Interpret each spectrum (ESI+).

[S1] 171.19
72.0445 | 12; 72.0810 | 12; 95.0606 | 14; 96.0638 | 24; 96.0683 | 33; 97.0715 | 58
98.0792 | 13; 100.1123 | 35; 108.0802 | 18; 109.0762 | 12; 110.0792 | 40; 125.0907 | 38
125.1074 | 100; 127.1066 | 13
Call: Unassigned. Eluted at 665 s.

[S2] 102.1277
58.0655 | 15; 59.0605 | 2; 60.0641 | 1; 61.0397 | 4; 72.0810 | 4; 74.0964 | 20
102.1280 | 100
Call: Low-mass fragments fit 74.0964 C4H12N+, 72.0810 C4H10N+, 58.0655 C3H8N+. Eluted at 498 s.

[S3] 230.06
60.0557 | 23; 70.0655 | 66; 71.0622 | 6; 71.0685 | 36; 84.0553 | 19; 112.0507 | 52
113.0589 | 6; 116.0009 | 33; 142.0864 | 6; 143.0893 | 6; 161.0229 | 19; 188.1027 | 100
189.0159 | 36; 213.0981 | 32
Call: Low-mass fragments fit 142.0864 C7H12NO2+, 112.0507 C4H6N3O+, 84.0553 C3H6N3+, 70.0655 C4H8N+. Eluted at 667 s.

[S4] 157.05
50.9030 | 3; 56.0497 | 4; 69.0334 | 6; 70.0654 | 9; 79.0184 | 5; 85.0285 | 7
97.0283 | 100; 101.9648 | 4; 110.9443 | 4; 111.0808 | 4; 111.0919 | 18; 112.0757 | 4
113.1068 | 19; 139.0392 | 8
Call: Low-mass fragments fit 139.0392 C7H7O3+, 97.0283 C5H5O2+, 85.0285 C4H5O2+, 69.0334 C4H5O+. Eluted at 299 s.

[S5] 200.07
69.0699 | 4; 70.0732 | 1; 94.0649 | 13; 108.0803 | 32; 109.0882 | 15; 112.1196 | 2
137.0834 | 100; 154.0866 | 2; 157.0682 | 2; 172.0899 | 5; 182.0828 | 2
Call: Low-mass fragments fit 94.0649 C6H8N+. Eluted at 455 s.

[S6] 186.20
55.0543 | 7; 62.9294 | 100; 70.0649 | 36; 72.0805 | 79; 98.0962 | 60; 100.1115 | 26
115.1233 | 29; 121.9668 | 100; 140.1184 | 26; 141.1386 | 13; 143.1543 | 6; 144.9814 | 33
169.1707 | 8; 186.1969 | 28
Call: No annotation. Eluted at 734 s.

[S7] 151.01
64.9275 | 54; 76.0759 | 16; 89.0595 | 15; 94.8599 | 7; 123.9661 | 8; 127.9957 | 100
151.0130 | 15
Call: Not annotated. Eluted at 716 s.

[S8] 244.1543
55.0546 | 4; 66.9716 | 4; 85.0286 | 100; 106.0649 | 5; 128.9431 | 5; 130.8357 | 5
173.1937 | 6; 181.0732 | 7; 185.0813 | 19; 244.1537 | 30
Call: Low-mass fragments fit 85.0286 C4H5O2+. Eluted at 398 s.

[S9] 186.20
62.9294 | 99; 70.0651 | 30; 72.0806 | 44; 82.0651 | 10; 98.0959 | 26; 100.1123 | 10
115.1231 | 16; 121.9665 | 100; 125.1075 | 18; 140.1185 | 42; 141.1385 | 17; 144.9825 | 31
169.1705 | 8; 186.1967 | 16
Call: No confident match or formula. Eluted at 545 s.

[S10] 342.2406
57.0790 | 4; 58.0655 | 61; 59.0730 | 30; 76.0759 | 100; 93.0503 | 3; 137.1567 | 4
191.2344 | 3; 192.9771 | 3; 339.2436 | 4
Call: Low-mass fragments fit 76.0759 C3H10NO+, 58.0655 C3H8N+. Eluted at 586 s.

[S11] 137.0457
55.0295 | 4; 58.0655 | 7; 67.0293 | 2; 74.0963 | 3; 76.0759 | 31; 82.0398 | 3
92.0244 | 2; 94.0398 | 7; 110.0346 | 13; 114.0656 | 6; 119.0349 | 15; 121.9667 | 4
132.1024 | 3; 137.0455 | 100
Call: Low-mass fragments fit 110.0346 C4H4N3O+, 94.0398 C4H4N3+, 92.0244 C4H2N3+, 82.0398 C3H4N3+, 67.0293 C3H3N2+, 58.0655 C3H8N+, 55.0295 C2H3N2+. Eluted at 571 s.

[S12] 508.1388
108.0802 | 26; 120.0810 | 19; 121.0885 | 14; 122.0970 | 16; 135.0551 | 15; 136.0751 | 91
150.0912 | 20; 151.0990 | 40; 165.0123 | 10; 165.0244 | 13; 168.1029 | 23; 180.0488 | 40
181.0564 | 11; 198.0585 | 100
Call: Low-mass fragments fit 150.0912 C9H12NO+, 122.0970 C8H12N+, 120.0810 C8H10N+, 108.0802 C7H10N+. Eluted at 464 s.

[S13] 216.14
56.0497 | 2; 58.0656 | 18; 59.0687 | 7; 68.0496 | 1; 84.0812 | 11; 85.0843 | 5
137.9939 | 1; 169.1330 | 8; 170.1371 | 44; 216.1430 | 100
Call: Low-mass fragments fit 84.0812 C5H10N+, 58.0656 C3H8N+. Eluted at 639 s.

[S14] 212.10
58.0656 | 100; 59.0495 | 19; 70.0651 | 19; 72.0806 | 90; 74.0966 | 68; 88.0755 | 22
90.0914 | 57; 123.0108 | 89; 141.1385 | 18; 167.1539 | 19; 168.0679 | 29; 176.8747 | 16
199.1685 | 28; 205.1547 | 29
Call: Low-mass fragments fit 90.0914 C4H12NO+, 88.0755 C4H10NO+, 74.0966 C4H12N+, 72.0806 C4H10N+, 70.0651 C4H8N+, 59.0495 C3H7O+, 58.0656 C3H8N+. Eluted at 901 s.

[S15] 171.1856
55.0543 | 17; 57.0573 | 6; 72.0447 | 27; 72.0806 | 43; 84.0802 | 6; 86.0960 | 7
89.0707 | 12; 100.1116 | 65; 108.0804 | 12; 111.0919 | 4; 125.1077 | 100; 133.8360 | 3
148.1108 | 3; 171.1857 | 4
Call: Low-mass fragments fit 100.1116 C6H14N+, 86.0960 C5H12N+, 84.0802 C5H10N+, 72.0806 C4H10N+, 55.0543 C4H7+. Eluted at 864 s.

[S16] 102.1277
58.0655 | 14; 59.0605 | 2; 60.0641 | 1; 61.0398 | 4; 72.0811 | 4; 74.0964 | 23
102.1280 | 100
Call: Low-mass fragments fit 74.0964 C4H12N+, 72.0811 C4H10N+, 58.0655 C3H8N+. Eluted at 350 s.

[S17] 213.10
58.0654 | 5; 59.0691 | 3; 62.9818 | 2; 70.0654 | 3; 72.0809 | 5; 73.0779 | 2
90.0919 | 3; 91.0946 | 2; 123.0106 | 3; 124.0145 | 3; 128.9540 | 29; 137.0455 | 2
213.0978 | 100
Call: Low-mass fragments fit 90.0919 C4H12NO+, 72.0809 C4H10N+, 70.0654 C4H8N+, 58.0654 C3H8N+. Eluted at 775 s.

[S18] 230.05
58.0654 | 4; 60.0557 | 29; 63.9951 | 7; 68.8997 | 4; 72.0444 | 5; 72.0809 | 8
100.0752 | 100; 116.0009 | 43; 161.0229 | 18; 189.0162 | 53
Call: Low-mass fragments fit 72.0809 C4H10N+, 72.0444 C3H6NO+. Eluted at 783 s.

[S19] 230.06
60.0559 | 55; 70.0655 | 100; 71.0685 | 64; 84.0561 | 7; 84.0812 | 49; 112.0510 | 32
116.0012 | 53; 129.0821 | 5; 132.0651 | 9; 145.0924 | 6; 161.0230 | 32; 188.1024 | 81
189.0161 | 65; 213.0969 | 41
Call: Low-mass fragments fit 84.0812 C5H10N+, 70.0655 C4H8N+. Eluted at 704 s.

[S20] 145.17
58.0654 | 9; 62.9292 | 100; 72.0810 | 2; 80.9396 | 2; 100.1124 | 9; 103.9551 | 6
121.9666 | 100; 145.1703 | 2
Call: Low-mass fragments fit 100.1124 C6H14N+, 58.0654 C3H8N+. Eluted at 933 s.

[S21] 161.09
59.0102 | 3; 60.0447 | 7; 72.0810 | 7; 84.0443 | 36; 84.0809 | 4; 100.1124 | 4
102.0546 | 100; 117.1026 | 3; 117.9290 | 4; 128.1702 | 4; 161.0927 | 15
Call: Low-mass fragments fit 102.0546 C4H8NO2+. Eluted at 681 s.

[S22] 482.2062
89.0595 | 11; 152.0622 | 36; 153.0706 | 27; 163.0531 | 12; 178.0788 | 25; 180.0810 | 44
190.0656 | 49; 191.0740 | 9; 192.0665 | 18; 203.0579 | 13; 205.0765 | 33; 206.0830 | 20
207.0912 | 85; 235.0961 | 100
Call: Low-mass fragments fit 89.0595 C4H9O2+. Eluted at 415 s.

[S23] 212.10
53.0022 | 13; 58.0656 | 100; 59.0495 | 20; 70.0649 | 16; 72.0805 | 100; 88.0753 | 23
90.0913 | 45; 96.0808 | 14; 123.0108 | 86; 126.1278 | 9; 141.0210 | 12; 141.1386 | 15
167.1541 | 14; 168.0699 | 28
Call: Low-mass fragments fit 90.0913 C4H12NO+, 88.0753 C4H10NO+, 72.0805 C4H10N+, 70.0649 C4H8N+, 59.0495 C3H7O+, 58.0656 C3H8N+. Eluted at 853 s.

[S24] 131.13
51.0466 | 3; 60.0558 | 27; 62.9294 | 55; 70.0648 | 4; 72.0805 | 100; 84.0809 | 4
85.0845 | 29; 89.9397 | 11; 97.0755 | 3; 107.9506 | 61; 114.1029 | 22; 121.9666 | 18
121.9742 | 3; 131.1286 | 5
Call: Low-mass fragments fit 114.1029 C5H12N3+, 72.0805 C4H10N+. Eluted at 590 s.

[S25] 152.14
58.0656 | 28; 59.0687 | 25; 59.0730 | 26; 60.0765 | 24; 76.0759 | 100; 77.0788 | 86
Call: Low-mass fragments fit 76.0759 C3H10NO+, 58.0656 C3H8N+. Eluted at 586 s.

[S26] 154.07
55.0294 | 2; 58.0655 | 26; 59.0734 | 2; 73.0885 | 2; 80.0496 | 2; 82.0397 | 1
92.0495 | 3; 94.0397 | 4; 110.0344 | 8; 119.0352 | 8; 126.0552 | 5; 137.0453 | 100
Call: Low-mass fragments fit 110.0344 C4H4N3O+. Eluted at 567 s.

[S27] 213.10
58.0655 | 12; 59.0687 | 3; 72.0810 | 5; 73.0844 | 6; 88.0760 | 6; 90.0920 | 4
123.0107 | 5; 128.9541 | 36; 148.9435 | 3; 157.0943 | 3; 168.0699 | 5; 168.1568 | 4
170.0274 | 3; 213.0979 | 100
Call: Low-mass fragments fit 90.0920 C4H12NO+, 88.0760 C4H10NO+, 72.0810 C4H10N+, 58.0655 C3H8N+. Eluted at 840 s.

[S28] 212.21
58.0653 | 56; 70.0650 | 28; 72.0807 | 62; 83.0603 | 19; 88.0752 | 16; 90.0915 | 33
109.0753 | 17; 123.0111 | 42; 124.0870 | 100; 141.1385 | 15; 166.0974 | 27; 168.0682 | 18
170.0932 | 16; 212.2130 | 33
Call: Low-mass fragments fit 72.0807 C4H10N+, 70.0650 C4H8N+. Eluted at 385 s.

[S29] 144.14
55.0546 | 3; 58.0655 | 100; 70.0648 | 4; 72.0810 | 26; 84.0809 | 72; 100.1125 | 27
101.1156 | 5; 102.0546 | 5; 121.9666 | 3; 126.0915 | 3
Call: Low-mass fragments fit 100.1125 C6H14N+, 84.0809 C5H10N+, 72.0810 C4H10N+, 58.0655 C3H8N+. Eluted at 406 s.

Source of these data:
Sample origin: Homo sapiens
MS platform: Q Exactive
Smoking: ExSmoker
Method: pHILIC, Q Exactive, positive mode MS/MS
Clinical group: resistant hypertension patients
Material: urine
Extract: chloroform/methanol/water (1:3:1)
Dataset: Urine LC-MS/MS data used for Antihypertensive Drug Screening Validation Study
